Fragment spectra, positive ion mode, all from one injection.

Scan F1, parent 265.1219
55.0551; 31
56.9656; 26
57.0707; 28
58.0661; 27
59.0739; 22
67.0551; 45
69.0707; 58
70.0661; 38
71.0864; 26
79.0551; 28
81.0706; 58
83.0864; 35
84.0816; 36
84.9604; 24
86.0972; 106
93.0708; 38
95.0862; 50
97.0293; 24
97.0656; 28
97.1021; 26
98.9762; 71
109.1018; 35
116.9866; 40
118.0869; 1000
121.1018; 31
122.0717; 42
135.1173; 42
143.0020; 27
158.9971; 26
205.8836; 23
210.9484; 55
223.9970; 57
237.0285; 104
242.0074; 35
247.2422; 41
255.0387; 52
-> Fragments with one fitting formula: 118.0869 C5H12NO2+, 95.0862 C7H11+, 86.0972 C5H12N+, 81.0706 C6H9+, 69.0707 C5H9+. Candidate ion formulas, none certain: C10H21N2O4S+ (score 0.10, explains 61%). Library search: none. Retention time: 27 s.

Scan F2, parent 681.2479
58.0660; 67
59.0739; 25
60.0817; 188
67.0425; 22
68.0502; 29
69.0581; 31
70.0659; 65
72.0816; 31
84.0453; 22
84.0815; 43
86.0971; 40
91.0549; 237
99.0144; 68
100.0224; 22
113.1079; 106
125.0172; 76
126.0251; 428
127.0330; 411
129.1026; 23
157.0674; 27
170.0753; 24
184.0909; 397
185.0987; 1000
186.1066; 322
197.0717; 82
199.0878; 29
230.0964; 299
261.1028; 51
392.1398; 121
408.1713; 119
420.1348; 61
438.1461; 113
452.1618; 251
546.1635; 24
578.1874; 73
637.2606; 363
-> Neutral losses: CO2 to 637.2606. Fragments with one fitting formula: 113.1079 C6H13N2+, 91.0549 C7H7+, 70.0659 C4H8N+, 60.0817 C3H10N+, 58.0660 C3H8N+. No confident formula. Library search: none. Retention time: 151 s.

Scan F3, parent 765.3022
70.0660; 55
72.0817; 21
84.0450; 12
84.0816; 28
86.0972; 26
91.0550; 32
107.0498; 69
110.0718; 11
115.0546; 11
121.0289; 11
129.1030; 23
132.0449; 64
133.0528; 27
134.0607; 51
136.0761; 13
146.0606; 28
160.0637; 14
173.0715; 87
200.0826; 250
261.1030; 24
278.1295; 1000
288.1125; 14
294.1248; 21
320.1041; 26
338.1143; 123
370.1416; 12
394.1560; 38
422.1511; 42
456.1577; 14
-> Fragments with one fitting formula: 107.0498 C7H7O+, 70.0660 C4H8N+. No confident formula. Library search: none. Retention time: 157 s.

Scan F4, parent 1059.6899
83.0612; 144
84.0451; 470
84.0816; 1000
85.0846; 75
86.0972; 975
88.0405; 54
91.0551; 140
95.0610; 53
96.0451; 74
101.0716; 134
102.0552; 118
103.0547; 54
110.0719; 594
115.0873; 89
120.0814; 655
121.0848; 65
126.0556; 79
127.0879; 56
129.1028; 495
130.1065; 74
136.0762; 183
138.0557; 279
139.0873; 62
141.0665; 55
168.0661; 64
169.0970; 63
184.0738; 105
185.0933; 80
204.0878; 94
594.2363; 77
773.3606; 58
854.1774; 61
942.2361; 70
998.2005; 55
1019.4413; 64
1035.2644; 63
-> Fragments with one fitting formula: 141.0665 C6H9N2O2+, 138.0557 C7H8NO2+, 127.0879 C6H11N2O+, 120.0814 C8H10N+, 115.0873 C5H11N2O+, 110.0719 C5H8N3+, 103.0547 C8H7+, 102.0552 C4H8NO2+, 101.0716 C4H9N2O+, 96.0451 C5H6NO+, 95.0610 C5H7N2+, 91.0551 C7H7+, 88.0405 C3H6NO2+, 86.0972 C5H12N+, 84.0816 C5H10N+, 84.0451 C4H6NO+, 83.0612 C4H7N2+. No confident formula. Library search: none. Retention time: 158 s.

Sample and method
Species: Mus musculus
MS platform: Q Exactive Plus
Latitude and longitude as deposited: 35.19 N, 97.44 W
Extract: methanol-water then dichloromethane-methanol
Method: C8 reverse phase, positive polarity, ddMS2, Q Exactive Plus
Material: lung tissue
Treatment: uninfected control
Health: healthy
Project: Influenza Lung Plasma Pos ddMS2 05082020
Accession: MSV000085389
